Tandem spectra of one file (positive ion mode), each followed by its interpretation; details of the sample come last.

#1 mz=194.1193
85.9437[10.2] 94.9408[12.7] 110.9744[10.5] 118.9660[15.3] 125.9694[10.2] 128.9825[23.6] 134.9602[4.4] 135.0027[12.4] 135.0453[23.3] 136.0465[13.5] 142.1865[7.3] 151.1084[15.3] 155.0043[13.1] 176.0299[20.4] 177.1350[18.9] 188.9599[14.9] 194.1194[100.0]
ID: Ion formula probably C11H16NO2+. A better scan would help confirm this. Much of the strong signal is not assigned to this ion. It comes off at 4.8 min.

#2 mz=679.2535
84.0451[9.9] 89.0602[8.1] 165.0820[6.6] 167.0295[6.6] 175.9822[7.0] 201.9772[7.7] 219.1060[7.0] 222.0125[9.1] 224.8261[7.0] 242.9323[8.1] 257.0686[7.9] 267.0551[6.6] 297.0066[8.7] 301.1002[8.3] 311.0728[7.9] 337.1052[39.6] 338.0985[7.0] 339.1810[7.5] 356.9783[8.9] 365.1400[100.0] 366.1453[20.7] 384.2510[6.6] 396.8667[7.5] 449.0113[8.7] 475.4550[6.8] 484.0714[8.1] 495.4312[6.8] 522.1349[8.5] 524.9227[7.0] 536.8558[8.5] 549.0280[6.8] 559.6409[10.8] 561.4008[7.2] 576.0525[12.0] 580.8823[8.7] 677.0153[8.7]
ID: Ion formula probably C38H40NaO10+. This ion alone may not settle the call. It comes off at 4.9 min.

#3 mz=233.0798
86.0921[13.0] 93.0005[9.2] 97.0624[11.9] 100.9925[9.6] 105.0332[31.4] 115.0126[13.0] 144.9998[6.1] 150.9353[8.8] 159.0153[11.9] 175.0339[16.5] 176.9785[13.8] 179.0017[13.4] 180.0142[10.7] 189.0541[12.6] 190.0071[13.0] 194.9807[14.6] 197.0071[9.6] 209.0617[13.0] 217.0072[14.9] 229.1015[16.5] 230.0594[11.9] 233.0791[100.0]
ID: Ion formula probably C11H14NaO4+. A better scan would help confirm this. Much of the strong signal is not assigned to this ion. It comes off at 4.9 min.

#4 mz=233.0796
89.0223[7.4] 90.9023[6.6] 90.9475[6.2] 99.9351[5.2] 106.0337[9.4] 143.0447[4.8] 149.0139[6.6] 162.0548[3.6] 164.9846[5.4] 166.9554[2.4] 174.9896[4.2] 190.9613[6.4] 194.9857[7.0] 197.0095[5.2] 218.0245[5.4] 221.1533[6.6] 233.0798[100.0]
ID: Ion formula probably C11H14NaO4+. A better scan would help confirm this. It comes off at 4.9 min.

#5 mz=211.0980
88.8981[4.8] 105.0327[57.5](C7H5O+ benzoyl) 107.0988[9.5] 125.9662[12.1] 131.9298[10.5] 149.0172[11.4] 149.0601[100.0](C9H9O2+ from *CCOC(=O)c1ccccc1) 149.0867[6.7] 150.0673[24.4](C9H10O2+•) 162.0046[11.4] 184.1340[9.2] 188.0275[7.9] 209.0656[11.4]
ID: Likely 2-(2-Hydroxyethoxy)ethyl benzoate, O=C(OCCOCCO)c1ccccc1 (C11H14O4, [M+H]+). Class: Benzene and substituted derivatives. A better scan would help confirm this. It comes off at 4.9 min.
Structure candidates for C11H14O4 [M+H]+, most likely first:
2-(2-Hydroxyethoxy)ethyl benzoate, O=C(OCCOCCO)c1ccccc1 72%
none of these 28%

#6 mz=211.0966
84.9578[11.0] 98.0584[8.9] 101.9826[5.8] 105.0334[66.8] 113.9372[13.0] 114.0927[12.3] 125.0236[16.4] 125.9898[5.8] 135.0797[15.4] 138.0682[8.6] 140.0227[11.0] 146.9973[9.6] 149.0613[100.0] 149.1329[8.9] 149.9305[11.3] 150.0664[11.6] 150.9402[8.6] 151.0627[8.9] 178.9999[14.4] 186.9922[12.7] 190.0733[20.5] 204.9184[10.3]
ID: C11H15O4+; most likely C11H14O4 as [M+H]+. No structure assigned. Much of the strong signal is not assigned to this ion. It comes off at 5.0 min.

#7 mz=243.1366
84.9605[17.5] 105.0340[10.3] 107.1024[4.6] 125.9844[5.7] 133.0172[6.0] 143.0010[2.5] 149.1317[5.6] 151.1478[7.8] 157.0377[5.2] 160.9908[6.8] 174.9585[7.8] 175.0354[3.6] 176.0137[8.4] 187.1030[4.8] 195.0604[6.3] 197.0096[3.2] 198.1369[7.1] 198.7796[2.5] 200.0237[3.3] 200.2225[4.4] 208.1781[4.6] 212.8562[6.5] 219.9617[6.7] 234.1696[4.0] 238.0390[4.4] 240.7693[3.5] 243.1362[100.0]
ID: Ion formula probably C14H20NaO2+. This ion alone may not settle the call. It comes off at 5.0 min.

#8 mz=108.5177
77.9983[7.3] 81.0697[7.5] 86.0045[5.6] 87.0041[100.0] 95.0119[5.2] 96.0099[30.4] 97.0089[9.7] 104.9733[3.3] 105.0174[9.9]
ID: Unknown. It comes off at 5.2 min.

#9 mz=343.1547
77.0101[5.4] 95.0500[5.2](C6H7O+) 105.0336[72.3](C7H5O+) 107.0394[5.0] 107.0848[6.0](C8H11+) 111.9494[4.1] 115.0955[3.7] 121.0962[4.1] 131.9291[4.1] 136.0131[5.2] 155.0003[4.3] 160.9927[4.4] 163.0761[100.0](C10H11O2+) 164.0842[12.9](C10H12O2+•) 172.9585[4.5] 216.9942[5.0] 224.0096[3.2] 225.0496[4.5] 227.0795[3.3] 240.1057[4.5] 242.0289[3.2] 243.0372[5.2] 287.0958[4.5] 307.0026[4.6] 323.2336[8.1] 324.2005[3.2] 326.0203[4.3] 341.2457[3.5]
ID: Tentatively Di(propylene glycol) dibenzoate, CC(COCC(C)OC(=O)c1ccccc1)OC(=O)c1ccccc1 or a related isomer (C20H22O5, [M+H]+). A better scan would help confirm this. It comes off at 5.3 min.
Structure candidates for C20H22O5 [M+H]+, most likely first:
Di(propylene glycol) dibenzoate, CC(COCC(C)OC(=O)c1ccccc1)OC(=O)c1ccccc1 38%
2-(2-benzoyloxypropoxy)propyl benzoate, CC(COC(=O)c1ccccc1)OCC(C)OC(=O)c1ccccc1 18%
3-(3-benzoyloxypropoxy)propyl benzoate, O=C(OCCCOCCCOC(=O)c1ccccc1)c1ccccc1 8%
none of these 36%

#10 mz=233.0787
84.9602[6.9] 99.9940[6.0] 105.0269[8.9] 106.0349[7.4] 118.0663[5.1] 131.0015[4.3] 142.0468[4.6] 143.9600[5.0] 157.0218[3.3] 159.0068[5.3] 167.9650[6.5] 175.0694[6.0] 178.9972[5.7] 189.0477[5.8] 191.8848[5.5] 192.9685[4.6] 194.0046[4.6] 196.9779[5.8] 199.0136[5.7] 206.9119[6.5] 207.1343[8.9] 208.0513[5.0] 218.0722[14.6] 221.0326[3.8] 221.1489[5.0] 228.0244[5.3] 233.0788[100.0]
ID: Ion formula probably C11H14NaO4+. A better scan would help confirm this. It comes off at 5.4 min.

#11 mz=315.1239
103.0591[4.2] 105.0336[24.0](C7H5O+ benzoyl) 145.0162[3.1] 149.0607[100.0](C9H9O2+ from *CCOC(=O)c1ccccc1) 150.0651[12.6]
ID: Likely Diethylene glycol dibenzoate, O=C(OCCOCCOC(=O)c1ccccc1)c1ccccc1 (C18H18O5, [M+H]+). It comes off at 5.4 min.
Structure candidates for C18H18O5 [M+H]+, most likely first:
Diethylene glycol dibenzoate, O=C(OCCOCCOC(=O)c1ccccc1)c1ccccc1 83%
none of these 17%

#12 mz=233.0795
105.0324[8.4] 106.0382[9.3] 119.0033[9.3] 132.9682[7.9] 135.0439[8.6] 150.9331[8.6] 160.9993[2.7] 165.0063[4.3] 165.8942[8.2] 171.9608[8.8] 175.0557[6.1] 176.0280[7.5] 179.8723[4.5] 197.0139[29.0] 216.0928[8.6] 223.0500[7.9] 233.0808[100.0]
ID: Ion formula probably C11H14NaO4+. A better scan would help confirm this. It comes off at 5.5 min.

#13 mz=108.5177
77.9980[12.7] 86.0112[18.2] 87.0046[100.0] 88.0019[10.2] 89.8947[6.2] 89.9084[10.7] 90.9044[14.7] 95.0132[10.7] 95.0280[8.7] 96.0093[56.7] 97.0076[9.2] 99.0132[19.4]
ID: Unknown. It comes off at 5.5 min.

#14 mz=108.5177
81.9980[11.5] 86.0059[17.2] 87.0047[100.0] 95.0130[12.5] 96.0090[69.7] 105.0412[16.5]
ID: Unassigned. It comes off at 5.6 min.

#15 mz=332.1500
83.0850[6.6](C6H11+) 91.0533[16.8](C7H7+) 92.0346[5.7] 97.0272[4.2] 101.0427[5.7] 102.0212[6.9] 105.0349[44.2] 112.9926[6.9] 115.0589[5.5] 118.0850[7.6] 149.0608[100.0](C9H9O2+ from *CCOC(=O)c1ccccc1) 150.0650[3.6] 151.0652[4.7] 178.9088[3.8] 219.0116[3.3] 240.2728[6.2] 263.0661[10.2] 293.9798[3.6] 295.2216[5.4] 312.9935[5.7] 313.2946[3.8] 313.8790[4.3]
ID: C18H18O5, seen as [M+NH4]+; assigned to Diethylene glycol dibenzoate, O=C(OCCOCCOC(=O)c1ccccc1)c1ccccc1. Class: Benzene and substituted derivatives. A better scan would help confirm this. It comes off at 5.6 min.
Structure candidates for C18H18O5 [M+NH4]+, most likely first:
Diethylene glycol dibenzoate, O=C(OCCOCCOC(=O)c1ccccc1)c1ccccc1 91%
none of these 9%

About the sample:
Instrument: maXis
Sample metadata: run type: blank
Data set: CMI - UVA Fecal Metabolomics 10.11.2018
Keywords: CMI, GNPS, Fecal, Metabolomics
MassIVE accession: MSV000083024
